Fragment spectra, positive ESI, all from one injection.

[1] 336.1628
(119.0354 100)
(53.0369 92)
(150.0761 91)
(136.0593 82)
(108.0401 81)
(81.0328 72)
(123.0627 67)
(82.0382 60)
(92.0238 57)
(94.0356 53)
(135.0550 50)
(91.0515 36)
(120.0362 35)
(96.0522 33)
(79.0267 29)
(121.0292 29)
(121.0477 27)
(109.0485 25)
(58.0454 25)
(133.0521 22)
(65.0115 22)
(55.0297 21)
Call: Best ion formula, uncertain: C15H22N5O4+. A better scan would help confirm this. Confidence 0.79. Retention time: 73 s.
Peak assignments: 53.0369 C4H5+; 55.0297 C2H3N2+; 81.0328 C5H5O+; 82.0382 C3H4N3+; 91.0515 C2H7N2O2+; 92.0238 C4H2N3+; 109.0485 C3H9O4+; 119.0354 C5H3N4+; 121.0292 C7H5O2+; 135.0550 C7H7N2O+; 136.0593 C4H10NO4+

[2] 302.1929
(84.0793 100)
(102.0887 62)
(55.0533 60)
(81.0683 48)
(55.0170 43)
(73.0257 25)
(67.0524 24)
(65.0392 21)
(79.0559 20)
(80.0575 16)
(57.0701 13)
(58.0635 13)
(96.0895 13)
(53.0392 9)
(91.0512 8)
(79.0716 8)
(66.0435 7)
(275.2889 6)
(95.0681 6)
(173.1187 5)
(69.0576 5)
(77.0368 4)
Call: C15H28NO5+; most likely C15H27NO5 as [M+H]+. No structure assigned. A better scan would help confirm this. Confidence 0.76. Retention time: 44 s.
Possible structures for C15H27NO5 [M+H]+ (probability): CC1(C)CC(OC(=O)CCC(=O)O)CC(C)(C)N1CCO (0.08); CC1(C)CC(O)CC(C)(C)N1CCOC(=O)CCC(=O)O (0.03); other (0.89)
Peak assignments: 53.0392 C4H5+; 55.0170 C3H3O+; 55.0533 C4H7+; 57.0701 C4H9+; 58.0635 C3H8N+; 65.0392 C5H5+; 67.0524 C5H7+; 81.0683 C6H9+; 84.0793 C5H10N+

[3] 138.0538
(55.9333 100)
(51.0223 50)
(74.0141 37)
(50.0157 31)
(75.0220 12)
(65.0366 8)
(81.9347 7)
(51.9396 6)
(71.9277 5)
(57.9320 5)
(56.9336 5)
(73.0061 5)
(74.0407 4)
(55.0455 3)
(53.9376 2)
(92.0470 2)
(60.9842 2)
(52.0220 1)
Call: Ion formula C7H8NO2+; adduct and structure open. A better scan would help confirm this. Confidence 0.93. Retention time: 56 s.
Peak assignments: 51.0223 C4H3+ (C3H5NO2 lost)

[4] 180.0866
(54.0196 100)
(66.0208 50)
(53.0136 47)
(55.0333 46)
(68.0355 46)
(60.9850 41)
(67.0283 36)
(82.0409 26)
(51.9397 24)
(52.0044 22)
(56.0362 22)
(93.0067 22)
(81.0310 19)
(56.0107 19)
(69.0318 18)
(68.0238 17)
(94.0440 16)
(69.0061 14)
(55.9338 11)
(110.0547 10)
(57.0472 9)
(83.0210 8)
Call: C7H10N5O+; most likely C7H9N5O as [M+H]+. No structure assigned. Confidence 0.86. Retention time: 47 s.
Possible structures for C7H9N5O [M+H]+ (probability): CN(C)c1nc2nc[nH]c2c(=O)[nH]1 (0.12); 1-(2-azidoimidazol-1-yl)-2-methylpropan-1-one, CC(C)C(=O)n1ccnc1N=[N+]=[N-] (0.10); 1-methyl-2-(methylamino)-7H-purin-6-one, CNc1nc2nc[nH]c2c(=O)n1C (0.04); other (0.74)
Peak assignments: 53.0136 C2HN2+; 67.0283 C3H3N2+; 93.0067 C4HN2O+ (C3H9N3 lost)

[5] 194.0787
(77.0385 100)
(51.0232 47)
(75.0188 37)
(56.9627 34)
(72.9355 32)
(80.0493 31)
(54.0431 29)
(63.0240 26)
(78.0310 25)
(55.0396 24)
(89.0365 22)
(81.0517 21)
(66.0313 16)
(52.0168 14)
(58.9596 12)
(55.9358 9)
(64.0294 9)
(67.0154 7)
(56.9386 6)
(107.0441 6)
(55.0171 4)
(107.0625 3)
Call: C10H12NO3+; most likely C10H11NO3 as [M+H]+. No structure assigned. A better scan would help confirm this. Confidence 0.70. Retention time: 36 s.
Possible structures for C10H11NO3 [M+H]+ (probability): N-methyl-2,3-dihydro-1,4-benzodioxine-3-carboxamide, CNC(=O)C1COc2ccccc2O1 (0.14); other (0.86)
Peak assignments: 51.0232 C4H3+; 52.0168 C3H2N+; 55.0171 C3H3O+; 63.0240 C5H3+; 77.0385 C6H5+; 80.0493 C5H6N+

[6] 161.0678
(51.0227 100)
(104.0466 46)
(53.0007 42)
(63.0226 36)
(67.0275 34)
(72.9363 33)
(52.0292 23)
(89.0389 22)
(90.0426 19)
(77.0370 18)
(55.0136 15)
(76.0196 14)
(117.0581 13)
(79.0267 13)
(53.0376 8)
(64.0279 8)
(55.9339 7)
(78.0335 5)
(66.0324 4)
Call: Best ion formula, uncertain: C7H10N2NaO+. This ion alone may not settle the call. Confidence 0.72. Retention time: 42 s.
Peak assignments: 51.0227 C4H3+; 55.0136 CH4NaO+; 63.0226 C5H3+ (C2H7N2NaO lost); 78.0335 C5H4N+ (C2H6NNaO lost); 79.0267 C2H4N2Na+ (C5H6O lost); 89.0389 C7H5+ (H5N2NaO lost); 104.0466 C5H7NNa+ (C2H3NO lost)

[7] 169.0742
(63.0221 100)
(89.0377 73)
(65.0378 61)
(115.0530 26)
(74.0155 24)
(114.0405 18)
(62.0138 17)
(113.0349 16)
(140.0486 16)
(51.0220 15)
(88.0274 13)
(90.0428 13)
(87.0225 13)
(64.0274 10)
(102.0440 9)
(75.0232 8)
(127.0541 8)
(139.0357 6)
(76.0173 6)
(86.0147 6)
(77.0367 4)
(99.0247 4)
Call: [M+H]+ of C11H8N2; best candidate, uncertain: Norharman, c1ccc2c(c1)[nH]c1cnccc12. Confidence 0.53. Retention time: 66 s.
Possible structures for C11H8N2 [M+H]+ (probability): Norharman, c1ccc2c(c1)[nH]c1cnccc12 (0.53); C1=Cc2c[nH]c3cccc(c23)C=N1 (0.04); other (0.43)
Peak assignments: 51.0220 C4H3+; 63.0221 C5H3+; 65.0378 C5H5+; 77.0367 C6H5+ (C5H4N2 lost); 89.0377 C7H5+ (C4H4N2 lost); 115.0530 C9H7+ (C2H2N2 lost); 127.0541 C10H7+ (CH2N2 lost); 140.0486 C10H6N+ (CH3N lost)

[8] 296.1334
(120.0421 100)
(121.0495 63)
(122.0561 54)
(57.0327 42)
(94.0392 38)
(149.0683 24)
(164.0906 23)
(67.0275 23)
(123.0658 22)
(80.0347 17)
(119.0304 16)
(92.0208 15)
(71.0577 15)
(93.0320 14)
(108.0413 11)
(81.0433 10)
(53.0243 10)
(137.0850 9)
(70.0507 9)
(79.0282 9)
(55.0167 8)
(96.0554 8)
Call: Likely N6,N6-Dimethyladenosine, CN(C)c1ncnc2c1ncn2C1OC(CO)C(O)C1O (C12H17N5O4, [M+H]+). Confidence 0.76. Retention time: 45 s.
Possible structures for C12H17N5O4 [M+H]+ (probability): N6,N6-Dimethyladenosine, CN(C)c1ncnc2c1ncn2C1OC(CO)C(O)C1O (0.76); other (0.24)
Peak assignments: 55.0167 C3H3O+; 57.0327 C3H5O+; 67.0275 C3H3N2+; 79.0282 C4H3N2+; 80.0347 CH6NO3+; 81.0433 C4H5N2+; 94.0392 C4H4N3+; 96.0554 C4H6N3+; 164.0906 C6H14NO4+

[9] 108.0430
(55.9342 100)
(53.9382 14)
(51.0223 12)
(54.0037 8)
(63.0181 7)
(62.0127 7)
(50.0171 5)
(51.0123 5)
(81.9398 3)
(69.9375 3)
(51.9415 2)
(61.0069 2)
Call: Ion formula C6H6NO+; adduct and structure open. A better scan would help confirm this. Some main peaks are unassigned, so the spectrum may be mixed. Retention time: 26 s.

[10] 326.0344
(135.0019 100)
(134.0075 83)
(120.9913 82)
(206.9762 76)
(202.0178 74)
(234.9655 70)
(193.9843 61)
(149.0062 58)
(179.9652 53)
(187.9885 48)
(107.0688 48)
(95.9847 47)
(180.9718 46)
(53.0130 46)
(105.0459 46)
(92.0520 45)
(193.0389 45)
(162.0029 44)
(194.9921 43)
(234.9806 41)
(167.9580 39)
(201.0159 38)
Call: Fragments with one fitting formula: 107.0688 C4H11O3+, 53.0130 C2HN2+. Retention time: 54 s.

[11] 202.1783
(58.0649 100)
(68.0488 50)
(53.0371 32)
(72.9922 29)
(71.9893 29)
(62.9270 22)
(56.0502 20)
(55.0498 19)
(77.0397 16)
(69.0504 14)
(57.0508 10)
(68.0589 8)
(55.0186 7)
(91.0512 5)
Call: Best ion formula, uncertain: C11H24NO2+. Confidence 0.81. Retention time: 31 s.
Peak assignments: 53.0371 C4H5+; 55.0186 C3H3O+; 56.0502 C3H6N+; 58.0649 C3H8N+; 68.0488 C4H6N+; 77.0397 C6H5+

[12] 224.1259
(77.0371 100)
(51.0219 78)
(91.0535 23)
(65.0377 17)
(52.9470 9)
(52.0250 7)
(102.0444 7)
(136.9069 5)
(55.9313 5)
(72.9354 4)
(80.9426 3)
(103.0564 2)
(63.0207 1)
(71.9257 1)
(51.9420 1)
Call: Best ion formula, uncertain: C12H18NO3+. A better scan would help confirm this. Confidence 0.84. Retention time: 16 s.
Peak assignments: 51.0219 C4H3+; 65.0377 C5H5+; 77.0371 C6H5+; 91.0535 C7H7+

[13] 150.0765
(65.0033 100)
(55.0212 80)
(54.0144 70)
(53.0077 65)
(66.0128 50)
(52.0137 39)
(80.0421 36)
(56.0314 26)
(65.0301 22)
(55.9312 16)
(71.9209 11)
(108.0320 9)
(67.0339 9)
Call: C6H8N5+; most likely C6H7N5 as [M+H]+. No structure assigned. Some main peaks are unassigned, so the spectrum may be mixed. Retention time: 72 s.

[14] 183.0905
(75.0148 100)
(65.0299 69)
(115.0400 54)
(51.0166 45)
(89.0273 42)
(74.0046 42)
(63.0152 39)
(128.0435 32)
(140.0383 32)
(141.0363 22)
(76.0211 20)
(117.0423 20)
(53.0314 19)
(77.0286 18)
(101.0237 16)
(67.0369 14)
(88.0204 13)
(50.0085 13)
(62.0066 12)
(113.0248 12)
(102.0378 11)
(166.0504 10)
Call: Ion formula C12H11N2+; adduct and structure open. A better scan would help confirm this. Some main peaks are unassigned, so the spectrum may be mixed. Retention time: 72 s.

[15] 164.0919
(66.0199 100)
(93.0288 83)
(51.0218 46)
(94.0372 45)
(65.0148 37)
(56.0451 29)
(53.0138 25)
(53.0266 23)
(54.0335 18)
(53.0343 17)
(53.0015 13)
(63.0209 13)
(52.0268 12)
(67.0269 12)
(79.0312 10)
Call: Likely 6-dimethylaminopurine, CN(C)c1ncnc2nc[nH]c12 (C7H9N5, [M+H]+). A better scan would help confirm this. Confidence 0.82. Retention time: 47 s.
Possible structures for C7H9N5 [M+H]+ (probability): 6-dimethylaminopurine, CN(C)c1ncnc2nc[nH]c12 (0.82); other (0.18)
Peak assignments: 51.0218 C4H3+; 53.0138 C2HN2+; 54.0335 C3H4N+; 65.0148 C3HN2+ (C4H9N3 lost)

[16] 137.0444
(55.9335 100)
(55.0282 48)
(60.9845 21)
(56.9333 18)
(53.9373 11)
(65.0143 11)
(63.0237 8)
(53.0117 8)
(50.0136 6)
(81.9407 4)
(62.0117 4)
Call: Best ion formula, uncertain: C5H5N4O+. Some main peaks are unassigned, so the spectrum may be mixed. Retention time: 66 s.

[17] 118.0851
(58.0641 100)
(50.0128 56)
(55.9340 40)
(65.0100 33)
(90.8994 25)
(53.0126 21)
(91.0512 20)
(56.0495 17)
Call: Ion formula C5H12NO2+; adduct and structure open. A better scan would help confirm this. Some main peaks are unassigned, so the spectrum may be mixed. Retention time: 32 s.

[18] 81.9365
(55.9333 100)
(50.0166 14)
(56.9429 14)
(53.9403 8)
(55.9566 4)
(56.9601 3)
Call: Likely inorganic or metal-containing ion. Confidence 0.80. Retention time: 34 s.

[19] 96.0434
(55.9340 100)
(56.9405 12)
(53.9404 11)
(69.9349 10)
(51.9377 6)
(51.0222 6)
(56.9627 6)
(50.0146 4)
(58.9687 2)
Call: Best ion formula, uncertain: C5H6NO+. A better scan would help confirm this. Some main peaks are unassigned, so the spectrum may be mixed. Retention time: 31 s.

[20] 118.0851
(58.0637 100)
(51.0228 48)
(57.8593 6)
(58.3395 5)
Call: Best ion formula, uncertain: C5H12NO2+. Confidence 0.90. Retention time: 10 s.
Peak assignments: 51.0228 C4H3+ (CH9NO2 lost); 58.0637 C3H8N+ (C2H4O2 lost)

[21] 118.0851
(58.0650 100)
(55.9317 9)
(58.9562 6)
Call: Ion formula C5H12NO2+; adduct and structure open. Confidence 0.97. Retention time: 14 s.
Peak assignments: 58.0650 C3H8N+ (C2H4O2 lost)

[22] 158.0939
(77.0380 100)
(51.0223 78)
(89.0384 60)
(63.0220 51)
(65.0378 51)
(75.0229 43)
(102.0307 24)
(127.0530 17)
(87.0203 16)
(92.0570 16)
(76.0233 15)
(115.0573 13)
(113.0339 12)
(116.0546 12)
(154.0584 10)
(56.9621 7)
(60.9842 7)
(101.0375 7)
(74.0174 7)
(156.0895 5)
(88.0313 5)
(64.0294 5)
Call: Precursor loses CH5N to 127.0530, C4H8 to 102.0307. Retention time: 59 s.

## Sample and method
Source: Antarctic bacteria
Instrument: Agilent QTOF
Medium: ISP4
Treatment: lipopolysaccharide (LPS)
Data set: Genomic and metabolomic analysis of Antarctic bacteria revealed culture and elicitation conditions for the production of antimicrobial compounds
